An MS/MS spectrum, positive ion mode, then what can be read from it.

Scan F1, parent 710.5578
192.1772 <100> | 206.1907 <71> C14H24N+ | 220.2066 <46> C15H26N+ | 530.4972 <35> C35H64NO2+ | 207.1921 <15> |
234.2214 <15> C16H28N+ | 184.0748 <13> C9H12O4+• | 221.2126 <11> | 531.4916 <10> C39H63+ | 193.1760 <9> |
548.5001 <8> | 552.3138 <8> | 532.5003 <7> | 608.3810 <7> | 495.2645 <7> |
607.3978 <6> | 551.3281 <6> | 203.1754 <5> | 109.1048 <4> | 139.1548 <4> |
189.1679 <4> | 124.0886 <4> | 208.2220 <4> | 342.3306 <4> | 161.1346 <4> |
183.1091 <4> | 185.0828 <4> | 479.3617 <4> | 169.2049 <4> | 135.1104 <4> |
210.0805 <4> | 178.1576 <4> | 259.1574 <4> | 248.2397 <3> | 406.9406 <3> |
193.1557 <3>
Result: Ion formula probably C41H76NO8+. A better scan would help confirm this. (p = 0.79). Eluted at 537 s.

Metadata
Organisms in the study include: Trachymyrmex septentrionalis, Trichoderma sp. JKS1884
Instrument: maXis
Study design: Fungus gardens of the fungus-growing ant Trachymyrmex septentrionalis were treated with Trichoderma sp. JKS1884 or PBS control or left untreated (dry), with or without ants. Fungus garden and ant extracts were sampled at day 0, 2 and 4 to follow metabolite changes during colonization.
Extract: dichloromethane:methanol 2:1
Material: ants
Time: day 0
Treatment: PBS control
Title: Trachymyrmex septentrionalis fungus garden - time-course colonization with JKS1884
Repository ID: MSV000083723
